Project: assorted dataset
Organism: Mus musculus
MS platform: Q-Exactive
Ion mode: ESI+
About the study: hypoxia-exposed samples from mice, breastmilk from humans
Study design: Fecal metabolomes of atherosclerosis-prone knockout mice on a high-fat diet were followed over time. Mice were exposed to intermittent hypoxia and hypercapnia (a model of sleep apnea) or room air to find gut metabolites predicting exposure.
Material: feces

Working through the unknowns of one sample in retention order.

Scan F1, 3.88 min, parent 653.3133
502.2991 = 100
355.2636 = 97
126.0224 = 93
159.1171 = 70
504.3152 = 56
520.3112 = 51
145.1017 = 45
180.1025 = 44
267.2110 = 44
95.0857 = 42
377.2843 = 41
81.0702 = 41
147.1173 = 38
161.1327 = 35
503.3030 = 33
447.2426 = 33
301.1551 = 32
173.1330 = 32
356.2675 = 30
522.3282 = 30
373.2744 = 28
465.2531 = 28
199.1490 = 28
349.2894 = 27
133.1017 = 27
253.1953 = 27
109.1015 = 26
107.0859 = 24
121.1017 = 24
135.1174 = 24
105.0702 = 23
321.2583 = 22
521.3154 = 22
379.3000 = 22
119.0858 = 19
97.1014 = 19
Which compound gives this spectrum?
Low-mass fragments fit 173.1330 C13H17+, 161.1327 C12H17+, 159.1171 C12H15+, 147.1173 C11H15+, 145.1017 C11H13+, 135.1174 C10H15+, 133.1017 C10H13+, 121.1017 C9H13+, 119.0858 C9H11+, 109.1015 C8H13+, 107.0859 C8H11+, 105.0702 C8H9+, 97.1014 C7H13+, 95.0857 C7H11+, 81.0702 C6H9+. No confident formula. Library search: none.

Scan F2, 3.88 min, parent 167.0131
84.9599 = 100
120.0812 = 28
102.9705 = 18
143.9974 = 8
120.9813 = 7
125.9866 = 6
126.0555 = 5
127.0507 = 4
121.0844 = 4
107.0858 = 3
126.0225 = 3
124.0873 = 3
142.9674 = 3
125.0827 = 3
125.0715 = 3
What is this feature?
Likely calcium adduct ion: CaC5H7N2O2+. This scan alone may not settle the call.

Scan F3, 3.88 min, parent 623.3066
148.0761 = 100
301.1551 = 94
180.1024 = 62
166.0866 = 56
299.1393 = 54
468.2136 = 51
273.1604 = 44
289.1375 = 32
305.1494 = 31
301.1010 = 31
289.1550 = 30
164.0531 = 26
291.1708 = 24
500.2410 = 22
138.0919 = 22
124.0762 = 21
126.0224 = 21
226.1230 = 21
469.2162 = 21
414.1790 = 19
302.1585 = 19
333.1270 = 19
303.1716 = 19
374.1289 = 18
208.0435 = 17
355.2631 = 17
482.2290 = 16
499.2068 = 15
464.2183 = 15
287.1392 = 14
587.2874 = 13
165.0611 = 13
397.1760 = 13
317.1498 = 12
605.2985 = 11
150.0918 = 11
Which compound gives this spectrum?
Ion formula probably C33H43N4O8+.
Peak assignments: 124.0762 C7H10NO+; 138.0919 C8H12NO+; 148.0761 C9H10NO+; 150.0918 C9H12NO+; 166.0866 C9H12NO2+; 180.1024 C10H14NO2+; 226.1230 C15H16NO+; 273.1604 C16H21N2O2+; 287.1392 C16H19N2O3+; 289.1375 C7H21N4O8+; 289.1550 C16H21N2O3+; 291.1708 C16H23N2O3+; 299.1393 C17H19N2O3+; 301.1010 C24H13+; 301.1551 C17H21N2O3+; 303.1716 C17H23N2O3+; 305.1494 C16H21N2O4+; 317.1498 C17H21N2O4+; 397.1760 C22H25N2O5+; 414.1790 C22H26N2O6+•; 464.2183 C26H30N3O5+ (C7H13NO3 lost); 468.2136 C25H30N3O6+ (C8H13NO2 lost); 482.2290 C26H32N3O6+ (C7H11NO2 lost); 499.2068 C26H31N2O8+ (C7H12N2 lost); 500.2410 C26H34N3O7+ (C7H9NO lost); 587.2874 C33H39N4O6+ (2 H2O lost); 605.2985 C33H41N4O7+ (H2O lost)

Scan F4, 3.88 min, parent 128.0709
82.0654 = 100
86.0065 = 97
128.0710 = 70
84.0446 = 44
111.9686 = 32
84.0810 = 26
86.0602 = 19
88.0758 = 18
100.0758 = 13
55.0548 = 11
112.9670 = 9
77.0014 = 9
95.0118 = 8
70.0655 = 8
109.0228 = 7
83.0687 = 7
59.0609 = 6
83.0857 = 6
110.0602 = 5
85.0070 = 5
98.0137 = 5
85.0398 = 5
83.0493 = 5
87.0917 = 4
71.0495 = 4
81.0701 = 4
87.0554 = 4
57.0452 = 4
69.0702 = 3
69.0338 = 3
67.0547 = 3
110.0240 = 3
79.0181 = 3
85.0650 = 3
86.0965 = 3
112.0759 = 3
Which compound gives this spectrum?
Ion formula probably C6H10NO2+.
Peak assignments: 55.0548 C4H7+ (C2H3NO2 lost); 70.0655 C4H8N+ (C2H2O2 lost); 71.0495 C4H7O+ (C2H3NO lost); 82.0654 C5H8N+ (CH2O2 lost); 83.0493 C5H7O+ (CH3NO lost); 84.0446 C4H6NO+ (C2H4O lost); 84.0810 C5H10N+ (CO2 lost); 86.0602 C4H8NO+ (C2H2O lost); 100.0758 C5H10NO+ (CO lost); 110.0602 C6H8NO+ (H2O lost); 128.0710 C6H10NO2+ (precursor)

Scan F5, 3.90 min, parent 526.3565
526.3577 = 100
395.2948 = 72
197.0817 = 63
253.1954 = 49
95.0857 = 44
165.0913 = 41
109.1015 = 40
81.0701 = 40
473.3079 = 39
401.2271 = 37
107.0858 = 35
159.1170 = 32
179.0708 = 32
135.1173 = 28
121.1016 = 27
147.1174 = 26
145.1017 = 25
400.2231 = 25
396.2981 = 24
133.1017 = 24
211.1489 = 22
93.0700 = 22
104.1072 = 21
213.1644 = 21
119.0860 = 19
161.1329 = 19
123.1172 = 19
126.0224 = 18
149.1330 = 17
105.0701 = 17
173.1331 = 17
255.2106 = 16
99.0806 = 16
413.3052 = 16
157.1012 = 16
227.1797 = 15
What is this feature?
Ion formula probably C29H52NO5S+.
Peak assignments: 81.0701 C6H9+; 93.0700 C7H9+; 95.0857 C7H11+; 99.0806 C6H11O+; 105.0701 C8H9+; 107.0858 C8H11+; 109.1015 C8H13+; 119.0860 C9H11+; 121.1016 C9H13+; 123.1172 C9H15+; 133.1017 C10H13+; 135.1173 C10H15+; 145.1017 C11H13+; 147.1174 C11H15+; 149.1330 C11H17+; 157.1012 C12H13+; 159.1170 C12H15+; 161.1329 C12H17+; 165.0913 C10H13O2+; 173.1331 C13H17+; 179.0708 C10H11O3+; 197.0817 C10H13O4+; 211.1489 C16H19+; 213.1644 C16H21+; 227.1797 C17H23+; 253.1954 C19H25+; 255.2106 C19H27+; 395.2948 C27H39O2+ (C2H13NO3S lost); 413.3052 C27H41O3+ (C2H11NO2S lost); 473.3079 C29H45O3S+ (2 H2O + NH3 lost); 526.3577 C29H52NO5S+ (precursor)

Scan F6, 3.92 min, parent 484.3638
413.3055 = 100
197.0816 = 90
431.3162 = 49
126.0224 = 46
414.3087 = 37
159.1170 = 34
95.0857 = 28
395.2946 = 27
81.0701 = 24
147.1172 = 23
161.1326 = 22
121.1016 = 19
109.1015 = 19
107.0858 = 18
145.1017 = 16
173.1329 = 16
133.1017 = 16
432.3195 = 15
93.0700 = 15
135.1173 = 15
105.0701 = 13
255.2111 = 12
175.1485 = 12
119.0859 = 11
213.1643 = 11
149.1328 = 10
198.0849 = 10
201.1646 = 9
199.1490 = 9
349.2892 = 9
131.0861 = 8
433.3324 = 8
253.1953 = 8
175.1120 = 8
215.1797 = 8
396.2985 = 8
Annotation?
[M+NH4]+ of C27H46O6; probably CC(CCCC(CO)C(=O)O)C1CCC2C3C(O)CC4CC(O)CCC4(C)C3CC(O)C12C or a near isomer.
Chance of each structure for C27H46O6 [M+NH4]+: CC(CCC(O)C(C)C(=O)O)C1CCC2C3C(O)CC4CC(O)CCC4(C)C3CC(O)C12C: 0.09; CC(CCCC(CO)C(=O)O)C1CCC2C3C(O)CC4CC(O)CCC4(C)C3CC(O)C12C: 0.08; CC(CCCC(C)C1CCC2C3C(O)CC4CC(O)CC(O)C4(C)C3CC(O)C12C)C(=O)O: 0.03; other: 0.80
Peak assignments: 81.0701 C6H9+; 93.0700 C7H9+; 95.0857 C7H11+; 105.0701 C8H9+; 107.0858 C8H11+; 109.1015 C8H13+; 119.0859 C9H11+; 121.1016 C9H13+; 131.0861 C10H11+; 133.1017 C10H13+; 135.1173 C10H15+; 145.1017 C11H13+; 147.1172 C11H15+; 149.1328 C11H17+; 159.1170 C12H15+; 161.1326 C12H17+; 173.1329 C13H17+; 175.1120 C12H15O+; 175.1485 C13H19+; 197.0816 C10H13O4+; 199.1490 C15H19+; 201.1646 C15H21+; 213.1643 C16H21+; 215.1797 C16H23+; 253.1953 C19H25+; 255.2111 C19H27+; 349.2892 C26H37+ (CH13NO6 lost); 395.2946 C27H39O2+ (H11NO4 lost); 413.3055 C27H41O3+ (H9NO3 lost); 431.3162 C27H43O4+ (2 H2O + NH3 lost)

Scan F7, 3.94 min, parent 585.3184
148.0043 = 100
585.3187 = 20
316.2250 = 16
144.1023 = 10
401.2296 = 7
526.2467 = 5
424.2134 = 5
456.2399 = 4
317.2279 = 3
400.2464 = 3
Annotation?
Ion formula probably C27H50N2NaO8S+.
Chance of each structure for C27H50N2O8S [M+Na]+: C[N+](C)(C)CC(CC(=O)[O-])OC(=O)CCCCCCCC=CCCCCCCCC(=O)NCCS(=O)(=O)O (in silico): 0.15; other: 0.85
Peak assignments: 144.1023 C7H14NO2+; 316.2250 C18H31NNaO2+; 424.2134 C20H35NNaO5S+ (C7H15NO3 lost); 456.2399 C21H39NNaO6S+ (C6H11NO2 lost); 526.2467 C24H41NNaO8S+ (C3H9N lost); 585.3187 C27H50N2NaO8S+ (precursor)

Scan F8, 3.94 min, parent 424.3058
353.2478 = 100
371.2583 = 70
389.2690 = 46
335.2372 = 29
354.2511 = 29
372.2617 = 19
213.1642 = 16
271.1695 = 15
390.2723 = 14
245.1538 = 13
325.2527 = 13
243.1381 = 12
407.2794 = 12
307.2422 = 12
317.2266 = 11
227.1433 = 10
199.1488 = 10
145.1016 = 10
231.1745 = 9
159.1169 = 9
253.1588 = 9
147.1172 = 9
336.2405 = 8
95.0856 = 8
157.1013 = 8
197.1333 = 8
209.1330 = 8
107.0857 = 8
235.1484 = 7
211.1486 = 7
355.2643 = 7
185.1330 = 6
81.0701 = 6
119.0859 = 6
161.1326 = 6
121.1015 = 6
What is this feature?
[M+NH4]+ of C24H38O5; probably 3-alpha-7-beta-12-keto, CC(CCC(=O)O)C1CCC2C3C(O)CC4CC(O)CCC4(C)C3CC(=O)C12C or a near isomer.
Chance of each structure for C24H38O5 [M+NH4]+: 3-alpha-7-beta-12-keto, CC(CCC(=O)O)C1CCC2C3C(O)CC4CC(O)CCC4(C)C3CC(=O)C12C: 0.46; CC(CCC(=O)O)C1CCC2C3C(=O)C(O)C4CC(O)CCC4(C)C3CCC12C: 0.05; 3alpha,12beta-Dihydroxy-11-oxo-5beta-cholan-24-oic Acid, CC(CCC(=O)O)C1CCC2C3CCC4CC(O)CCC4(C)C3C(=O)C(O)C12C: 0.04; CC(CCC(=O)O)C1CCC2C3OC(=O)CC4CC(O)CCC4(C)C3CCC12C: 0.03; CC(CCC(=O)O)C1CC(=O)C2C3CCC4CC(O)CCC4(C)C3CC(O)C12C: 0.03; other: 0.39
Peak assignments: 81.0701 C6H9+; 95.0856 C7H11+; 107.0857 C8H11+; 119.0859 C9H11+; 121.1015 C9H13+; 145.1016 C11H13+; 147.1172 C11H15+; 157.1013 C12H13+; 159.1169 C12H15+; 161.1326 C12H17+; 185.1330 C14H17+; 197.1333 C15H17+; 199.1488 C15H19+; 209.1330 C16H17+; 211.1486 C16H19+; 213.1642 C16H21+; 227.1433 C16H19O+ (C8H23NO4 lost); 231.1745 C16H23O+ (C8H19NO4 lost); 307.2422 C23H31+ (CH11NO5 lost); 325.2527 C23H33O+ (CH9NO4 lost); 335.2372 C24H31O+ (H11NO4 lost); 353.2478 C24H33O2+ (H9NO3 lost); 371.2583 C24H35O3+ (2 H2O + NH3 lost); 389.2690 C24H37O4+ (H2O + NH3 lost); 407.2794 C24H39O5+ (NH3 lost)

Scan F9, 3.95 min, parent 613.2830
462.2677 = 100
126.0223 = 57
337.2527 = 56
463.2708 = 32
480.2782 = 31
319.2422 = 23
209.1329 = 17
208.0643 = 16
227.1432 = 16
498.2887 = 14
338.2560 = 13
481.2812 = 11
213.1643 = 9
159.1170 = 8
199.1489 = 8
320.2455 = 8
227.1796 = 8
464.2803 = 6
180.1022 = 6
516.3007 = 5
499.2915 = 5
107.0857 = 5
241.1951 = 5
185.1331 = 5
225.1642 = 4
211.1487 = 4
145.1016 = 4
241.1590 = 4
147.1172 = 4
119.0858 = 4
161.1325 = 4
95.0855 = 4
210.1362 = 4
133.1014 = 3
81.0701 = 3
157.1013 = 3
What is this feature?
[M+NH4]+ of C26H45NO10S2; a weak lead is 3-Sulfocholyltaurine, CC(CCC(=O)NCCS(=O)(=O)O)C1CCC2C3C(O)CC4CC(OS(=O)(=O)O)CCC4(C)C3CC(O)C12C or something close to it.
Chance of each structure for C26H45NO10S2 [M+NH4]+: 3-Sulfocholyltaurine, CC(CCC(=O)NCCS(=O)(=O)O)C1CCC2C3C(O)CC4CC(OS(=O)(=O)O)CCC4(C)C3CC(O)C12C: 0.28; CC(CCC(=O)NCCS(=O)(=O)O)C1CCC2C3C(OS(=O)(=O)O)CC4CC(O)CCC4(C)C3CC(O)C12C: 0.14; CC(CCC(=O)NCCS(=O)(=O)O)C1CCC2C3C(O)CC4CC(O)CCC4(C)C3CC(OS(=O)(=O)O)C12C (in silico): 0.03; other: 0.55
Peak assignments: 107.0857 C8H11+; 126.0223 C2H8NO3S+; 159.1170 C12H15+; 180.1022 C10H14NO2+; 185.1331 C14H17+; 199.1489 C15H19+; 208.0643 C7H14NO4S+; 211.1487 C16H19+; 213.1643 C16H21+; 225.1642 C17H21+; 227.1432 C16H19O+; 227.1796 C17H23+; 241.1951 C18H25+; 516.3007 C26H46NO7S+ (H3NO3S lost)

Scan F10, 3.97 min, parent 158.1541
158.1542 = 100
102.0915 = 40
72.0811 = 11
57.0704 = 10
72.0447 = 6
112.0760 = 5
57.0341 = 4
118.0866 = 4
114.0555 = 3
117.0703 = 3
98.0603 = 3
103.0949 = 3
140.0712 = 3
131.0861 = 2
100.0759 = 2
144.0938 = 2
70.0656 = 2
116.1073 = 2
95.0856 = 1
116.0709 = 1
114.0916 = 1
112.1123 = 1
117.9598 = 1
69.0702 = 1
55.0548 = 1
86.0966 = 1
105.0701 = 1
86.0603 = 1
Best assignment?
Ion C9H20NO+, likely [M+H]+ of C9H19NO; structure open.
Peak assignments: 57.0341 C3H5O+ (C6H15N lost); 57.0704 C4H9+ (C5H11NO lost); 70.0656 C4H8N+ (C5H12O lost); 72.0447 C3H6NO+ (C6H14 lost); 72.0811 C4H10N+ (C5H10O lost); 100.0759 C5H10NO+ (C4H10 lost); 102.0915 C5H12NO+ (C4H8 lost); 158.1542 C9H20NO+ (precursor)

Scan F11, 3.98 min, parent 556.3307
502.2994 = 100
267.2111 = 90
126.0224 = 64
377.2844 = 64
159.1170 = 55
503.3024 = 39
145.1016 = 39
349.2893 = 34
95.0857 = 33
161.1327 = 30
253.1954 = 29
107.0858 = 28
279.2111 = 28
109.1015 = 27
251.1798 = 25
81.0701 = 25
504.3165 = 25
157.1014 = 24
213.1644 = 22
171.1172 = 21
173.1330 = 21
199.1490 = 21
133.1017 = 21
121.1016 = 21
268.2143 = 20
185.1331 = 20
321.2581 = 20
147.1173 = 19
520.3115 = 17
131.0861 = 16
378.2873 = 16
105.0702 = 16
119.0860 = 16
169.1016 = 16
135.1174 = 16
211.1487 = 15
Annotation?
Ion C29H50NO7S+, likely [M+H]+ of C29H49NO7S; structure open.
Peak assignments: 81.0701 C6H9+; 95.0857 C7H11+; 105.0702 C8H9+; 107.0858 C8H11+; 109.1015 C8H13+; 119.0860 C9H11+; 121.1016 C9H13+; 126.0224 C2H8NO3S+; 131.0861 C10H11+; 133.1017 C10H13+; 135.1174 C10H15+; 145.1016 C11H13+; 147.1173 C11H15+; 157.1014 C12H13+; 159.1170 C12H15+; 161.1327 C12H17+; 169.1016 C13H13+; 171.1172 C13H15+; 173.1330 C13H17+; 185.1331 C14H17+; 199.1490 C15H19+; 211.1487 C16H19+; 213.1644 C16H21+; 251.1798 C19H23+; 253.1954 C19H25+; 267.2111 C20H27+; 279.2111 C21H27+; 349.2893 C26H37+; 377.2844 C27H37O+ (C2H13NO6S lost); 502.2994 C29H44NO4S+ (3 H2O lost); 520.3115 C29H46NO5S+ (2 H2O lost)

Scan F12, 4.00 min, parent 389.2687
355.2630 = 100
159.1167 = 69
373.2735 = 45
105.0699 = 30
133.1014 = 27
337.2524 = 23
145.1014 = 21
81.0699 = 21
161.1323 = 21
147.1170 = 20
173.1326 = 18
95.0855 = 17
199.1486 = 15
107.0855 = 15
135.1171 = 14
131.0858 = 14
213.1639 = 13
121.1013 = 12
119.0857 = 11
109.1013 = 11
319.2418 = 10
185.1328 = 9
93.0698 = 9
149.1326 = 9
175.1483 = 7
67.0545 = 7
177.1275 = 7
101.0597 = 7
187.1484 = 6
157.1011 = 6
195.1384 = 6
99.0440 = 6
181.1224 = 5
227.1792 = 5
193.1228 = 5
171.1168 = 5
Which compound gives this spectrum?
The ion is C24H37O4+. May be an in-source fragment.
Peak assignments: 67.0545 C5H7+; 81.0699 C6H9+; 93.0698 C7H9+; 95.0855 C7H11+; 99.0440 C5H7O2+; 101.0597 C5H9O2+; 105.0699 C8H9+; 107.0855 C8H11+; 109.1013 C8H13+; 119.0857 C9H11+; 121.1013 C9H13+; 131.0858 C10H11+; 133.1014 C10H13+; 135.1171 C10H15+; 145.1014 C11H13+; 147.1170 C11H15+; 149.1326 C11H17+; 157.1011 C12H13+; 159.1167 C12H15+; 161.1323 C12H17+; 171.1168 C13H15+; 173.1326 C13H17+; 175.1483 C13H19+; 177.1275 C12H17O+; 181.1224 C11H17O2+; 185.1328 C14H17+; 187.1484 C14H19+; 193.1228 C12H17O2+ (C12H20O2 lost); 195.1384 C12H19O2+ (C12H18O2 lost); 199.1486 C15H19+ (C9H18O4 lost); 213.1639 C16H21+ (C8H16O4 lost); 227.1792 C17H23+ (C7H14O4 lost)

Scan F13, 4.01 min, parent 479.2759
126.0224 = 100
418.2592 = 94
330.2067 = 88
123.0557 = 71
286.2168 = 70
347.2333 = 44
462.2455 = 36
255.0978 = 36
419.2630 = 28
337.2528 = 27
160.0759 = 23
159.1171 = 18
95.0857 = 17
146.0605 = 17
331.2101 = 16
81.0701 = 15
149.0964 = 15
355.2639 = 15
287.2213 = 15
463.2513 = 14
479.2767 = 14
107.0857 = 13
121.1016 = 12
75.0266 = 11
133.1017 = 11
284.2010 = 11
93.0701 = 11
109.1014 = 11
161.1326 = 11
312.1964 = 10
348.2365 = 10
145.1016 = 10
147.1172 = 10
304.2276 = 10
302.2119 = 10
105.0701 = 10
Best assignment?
Ion formula probably C25H39N2O7+.
Peak assignments: 81.0701 C6H9+; 93.0701 C7H9+; 95.0857 C7H11+; 105.0701 C8H9+; 107.0857 C8H11+; 109.1014 C8H13+; 121.1016 C9H13+; 123.0557 C6H7N2O+; 133.1017 C10H13+; 145.1016 C11H13+; 146.0605 C9H8NO+; 147.1172 C11H15+; 149.0964 C10H13O+; 159.1171 C12H15+; 160.0759 C10H10NO+; 161.1326 C12H17+; 255.0978 C11H15N2O5+; 284.2010 C19H26NO+ (C6H13NO6 lost); 286.2168 C19H28NO+ (C6H11NO6 lost); 302.2119 C19H28NO2+ (C6H11NO5 lost); 304.2276 C19H30NO2+ (C6H9NO5 lost); 312.1964 C20H26NO2+ (C5H13NO5 lost); 330.2067 C20H28NO3+ (C5H11NO4 lost); 337.2528 C24H33O+ (CH6N2O6 lost); 347.2333 C20H31N2O3+ (C5H8O4 lost); 355.2639 C24H35O2+ (CH4N2O5 lost); 418.2592 C24H36NO5+ (CH3NO2 lost); 479.2767 C25H39N2O7+ (precursor)

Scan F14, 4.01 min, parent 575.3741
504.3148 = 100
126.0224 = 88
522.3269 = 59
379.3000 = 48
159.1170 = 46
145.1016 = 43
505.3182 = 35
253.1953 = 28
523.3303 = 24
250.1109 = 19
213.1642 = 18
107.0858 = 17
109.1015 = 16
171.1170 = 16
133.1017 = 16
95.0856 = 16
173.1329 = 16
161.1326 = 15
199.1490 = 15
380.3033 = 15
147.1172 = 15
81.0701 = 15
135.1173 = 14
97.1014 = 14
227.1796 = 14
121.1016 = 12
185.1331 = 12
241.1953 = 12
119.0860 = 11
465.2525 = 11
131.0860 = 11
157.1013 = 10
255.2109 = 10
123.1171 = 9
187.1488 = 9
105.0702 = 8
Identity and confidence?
[M+NH4]+ of C29H51NO7S; a weak lead is CC(CCCC(C)C1CCC2C3C(O)CC4CC(O)CCC4(C)C3CC(O)C12C)C(=O)NCCS(=O)(=O)O or something close to it. Likely class: Steroids and steroid derivatives.
Chance of each structure for C29H51NO7S [M+NH4]+: CC(CCCC(C)C1CCC2C3C(O)CC4CC(O)CCC4(C)C3CC(O)C12C)C(=O)NCCS(=O)(=O)O: 0.27; CC(CCCC(C)C1CCC2C3C(O)CC4CC(O)CC(O)C4(C)C3CCC12C)C(=O)NCCS(=O)(=O)O: 0.03; other: 0.70
Peak assignments: 81.0701 C6H9+; 95.0856 C7H11+; 97.1014 C7H13+; 105.0702 C8H9+; 107.0858 C8H11+; 109.1015 C8H13+; 119.0860 C9H11+; 121.1016 C9H13+; 123.1171 C9H15+; 126.0224 C2H8NO3S+; 131.0860 C10H11+; 133.1017 C10H13+; 135.1173 C10H15+; 145.1016 C11H13+; 147.1172 C11H15+; 157.1013 C12H13+; 159.1170 C12H15+; 161.1326 C12H17+; 171.1170 C13H15+; 173.1329 C13H17+; 185.1331 C14H17+; 187.1488 C14H19+; 199.1490 C15H19+; 213.1642 C16H21+; 227.1796 C17H23+; 241.1953 C18H25+; 250.1109 C10H20NO4S+; 253.1953 C19H25+; 255.2109 C19H27+; 504.3148 C29H46NO4S+ (H9NO3 lost); 522.3269 C29H48NO5S+ (2 H2O + NH3 lost)

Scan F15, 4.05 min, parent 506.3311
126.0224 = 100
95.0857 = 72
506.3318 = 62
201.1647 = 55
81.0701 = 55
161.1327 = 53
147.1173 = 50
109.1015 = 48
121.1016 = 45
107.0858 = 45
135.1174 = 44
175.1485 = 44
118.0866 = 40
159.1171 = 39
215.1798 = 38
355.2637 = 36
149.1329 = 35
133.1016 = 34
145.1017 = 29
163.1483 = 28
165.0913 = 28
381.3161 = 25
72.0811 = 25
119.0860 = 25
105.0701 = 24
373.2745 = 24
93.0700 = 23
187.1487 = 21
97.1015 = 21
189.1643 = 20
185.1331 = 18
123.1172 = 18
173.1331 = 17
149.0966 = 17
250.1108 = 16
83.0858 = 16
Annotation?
[M+H-2H2O]+ of C29H51NO6S; a weak lead is 3alpha,7alpha-dihydroxy-5beta-cholestan-26-oyl taurine, CC(CCCC(C)C1CCC2C3C(O)CC4CC(O)CCC4(C)C3CCC12C)C(=O)NCCS(=O)(=O)O or something close to it. Likely class: Steroids and steroid derivatives.
Chance of each structure for C29H51NO6S [M+H-2H2O]+: 3alpha,7alpha-dihydroxy-5beta-cholestan-26-oyl taurine, CC(CCCC(C)C1CCC2C3C(O)CC4CC(O)CCC4(C)C3CCC12C)C(=O)NCCS(=O)(=O)O: 0.22; other: 0.78
Peak assignments: 72.0811 C4H10N+; 81.0701 C6H9+; 83.0858 C6H11+; 93.0700 C7H9+; 95.0857 C7H11+; 97.1015 C7H13+; 105.0701 C8H9+; 107.0858 C8H11+; 109.1015 C8H13+; 118.0866 C5H12NO2+; 119.0860 C9H11+; 121.1016 C9H13+; 123.1172 C9H15+; 126.0224 C2H8NO3S+; 133.1016 C10H13+; 135.1174 C10H15+; 145.1017 C11H13+; 147.1173 C11H15+; 149.0966 C10H13O+; 149.1329 C11H17+; 159.1171 C12H15+; 161.1327 C12H17+; 163.1483 C12H19+; 165.0913 C10H13O2+; 173.1331 C13H17+; 175.1485 C13H19+; 185.1331 C14H17+; 187.1487 C14H19+; 189.1643 C14H21+; 201.1647 C15H21+; 215.1798 C16H23+; 250.1108 C10H20NO4S+; 355.2637 C24H35O2+ (C5H13NO2S lost); 373.2745 C24H37O3+ (C5H11NOS lost); 381.3161 C27H41O+ (C2H7NO3S lost); 506.3318 C29H48NO4S+ (precursor)

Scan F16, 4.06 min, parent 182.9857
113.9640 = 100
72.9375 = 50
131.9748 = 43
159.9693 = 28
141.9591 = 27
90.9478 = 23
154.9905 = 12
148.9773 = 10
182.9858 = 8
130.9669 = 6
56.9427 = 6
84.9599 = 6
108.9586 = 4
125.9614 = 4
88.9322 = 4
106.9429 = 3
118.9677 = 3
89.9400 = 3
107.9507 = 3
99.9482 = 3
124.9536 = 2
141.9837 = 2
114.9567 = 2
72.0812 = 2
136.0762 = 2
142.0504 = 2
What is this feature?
Likely inorganic or metal-containing ion.
